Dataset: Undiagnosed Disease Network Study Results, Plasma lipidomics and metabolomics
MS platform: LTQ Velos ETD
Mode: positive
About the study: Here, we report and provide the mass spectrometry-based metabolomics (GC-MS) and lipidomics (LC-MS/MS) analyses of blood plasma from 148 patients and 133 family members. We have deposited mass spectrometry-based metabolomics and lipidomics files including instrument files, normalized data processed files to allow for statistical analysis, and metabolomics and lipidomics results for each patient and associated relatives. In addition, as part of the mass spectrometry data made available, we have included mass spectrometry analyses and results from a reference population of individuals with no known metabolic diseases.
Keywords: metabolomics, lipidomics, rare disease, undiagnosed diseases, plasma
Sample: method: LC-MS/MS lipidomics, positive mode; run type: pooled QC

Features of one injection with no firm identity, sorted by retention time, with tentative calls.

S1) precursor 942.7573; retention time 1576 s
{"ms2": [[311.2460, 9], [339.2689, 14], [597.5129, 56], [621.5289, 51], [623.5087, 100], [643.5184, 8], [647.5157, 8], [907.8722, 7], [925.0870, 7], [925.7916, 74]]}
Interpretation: Tentative composition C61H100NO6+. A better scan would help confirm this.
Assigned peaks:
  m/z 339.2689 C24H35O+
  m/z 597.5129 C39H67NO3+•
  m/z 621.5289 C45H67N+•
  m/z 623.5087 C44H65NO+•

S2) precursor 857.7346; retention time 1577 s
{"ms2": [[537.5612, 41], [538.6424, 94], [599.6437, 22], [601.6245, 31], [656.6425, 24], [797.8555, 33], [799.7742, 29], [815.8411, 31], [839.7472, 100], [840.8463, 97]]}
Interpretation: Tentative composition C53H97N2O6+. This ion alone may not settle the call.

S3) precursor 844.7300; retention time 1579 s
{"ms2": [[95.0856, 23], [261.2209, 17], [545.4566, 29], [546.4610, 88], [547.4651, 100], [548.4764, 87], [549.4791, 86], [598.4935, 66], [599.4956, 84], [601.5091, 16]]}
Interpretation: Tentative composition C53H96NO6+. What was isolated is the M+2 isotope of that ion.

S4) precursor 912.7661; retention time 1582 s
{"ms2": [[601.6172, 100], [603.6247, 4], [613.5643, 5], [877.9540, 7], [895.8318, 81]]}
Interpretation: Tentative composition C57H102NO7+. A better scan would help confirm this.

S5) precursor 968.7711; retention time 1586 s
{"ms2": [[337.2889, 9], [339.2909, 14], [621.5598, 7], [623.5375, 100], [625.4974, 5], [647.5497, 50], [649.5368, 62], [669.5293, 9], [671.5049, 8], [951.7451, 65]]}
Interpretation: Tentative composition C63H102NO6+.
Assigned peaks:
  m/z 337.2889 C25H37+
  m/z 339.2909 C21H39O3+
  m/z 621.5598 C43H73O2+
  m/z 625.4974 C44H65O2+
  m/z 647.5497 C40H73NO5+•
  m/z 649.5368 C47H69O+
  m/z 671.5049 C45H67O4+
  m/z 951.7451 C63H99O6+ (loss of NH3)

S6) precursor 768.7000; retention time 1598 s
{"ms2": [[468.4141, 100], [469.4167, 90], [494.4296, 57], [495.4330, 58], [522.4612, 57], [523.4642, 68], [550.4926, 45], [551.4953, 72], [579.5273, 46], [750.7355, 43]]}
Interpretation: Tentative composition C47H92NO6+. What was isolated is the M+2 isotope of that ion.

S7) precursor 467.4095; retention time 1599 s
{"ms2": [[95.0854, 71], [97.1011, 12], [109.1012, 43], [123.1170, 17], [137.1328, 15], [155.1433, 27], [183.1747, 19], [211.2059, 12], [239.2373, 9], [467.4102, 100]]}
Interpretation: Tentative composition C29H55O4+. Likely class: Glycerolipids.
Assigned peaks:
  m/z 95.0854 C7H11+
  m/z 97.1011 C7H13+
  m/z 109.1012 C8H13+
  m/z 123.1170 C9H15+
  m/z 137.1328 C10H17+
  m/z 155.1433 C10H19O+
  m/z 183.1747 C12H23O+
  m/z 211.2059 C14H27O+
  m/z 239.2373 C16H31O+
  m/z 467.4102 C29H55O4+ precursor

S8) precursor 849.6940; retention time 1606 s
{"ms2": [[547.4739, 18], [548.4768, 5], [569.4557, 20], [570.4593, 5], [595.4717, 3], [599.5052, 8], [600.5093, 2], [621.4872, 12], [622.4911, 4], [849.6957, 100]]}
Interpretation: Tentative composition C53H94NaO6+.
Assigned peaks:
  m/z 547.4739 C35H63O4+
  m/z 599.5052 C39H67O4+
  m/z 621.4872 C39H66NaO4+
  m/z 849.6957 C53H94NaO6+ precursor

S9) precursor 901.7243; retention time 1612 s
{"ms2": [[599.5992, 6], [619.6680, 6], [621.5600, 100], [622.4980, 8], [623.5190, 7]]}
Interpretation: Tentative composition C57H98NaO6+.
Assigned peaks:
  m/z 599.5992 C38H79O4+
  m/z 623.5190 C43H68NaO+

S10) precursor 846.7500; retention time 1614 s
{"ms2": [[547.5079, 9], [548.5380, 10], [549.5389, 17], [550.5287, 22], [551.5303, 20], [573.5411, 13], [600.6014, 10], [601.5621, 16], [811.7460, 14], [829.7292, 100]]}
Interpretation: Tentative composition C53H98NO6+. What was isolated is the M+2 isotope of that ion.

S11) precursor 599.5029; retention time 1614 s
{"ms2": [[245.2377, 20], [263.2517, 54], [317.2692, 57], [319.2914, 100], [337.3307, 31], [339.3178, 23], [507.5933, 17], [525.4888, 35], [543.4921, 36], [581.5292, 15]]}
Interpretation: Tentative composition C39H67O4+. A better scan would help confirm this.

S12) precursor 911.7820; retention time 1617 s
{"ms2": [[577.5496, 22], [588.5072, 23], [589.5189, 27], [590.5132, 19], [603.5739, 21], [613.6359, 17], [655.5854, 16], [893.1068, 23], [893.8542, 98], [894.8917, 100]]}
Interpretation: Tentative composition C57H103N2O6+. This ion alone may not settle the call.

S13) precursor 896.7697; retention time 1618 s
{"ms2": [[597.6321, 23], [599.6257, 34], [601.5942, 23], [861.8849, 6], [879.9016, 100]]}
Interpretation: Tentative composition C57H102NO6+. Some main peaks are unassigned, so the spectrum may be mixed.

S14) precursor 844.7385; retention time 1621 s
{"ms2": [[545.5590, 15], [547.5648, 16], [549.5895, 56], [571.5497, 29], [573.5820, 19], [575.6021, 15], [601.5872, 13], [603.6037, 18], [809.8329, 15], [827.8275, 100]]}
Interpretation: Ion formula C53H98NO6+; adduct and structure open. A better scan would help confirm this.

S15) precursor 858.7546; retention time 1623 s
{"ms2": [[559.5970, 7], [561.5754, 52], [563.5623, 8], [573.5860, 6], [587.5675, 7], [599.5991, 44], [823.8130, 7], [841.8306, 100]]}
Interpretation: Tentative composition C54H100NO6+. A better scan would help confirm this. Some main peaks are unassigned, so the spectrum may be mixed.
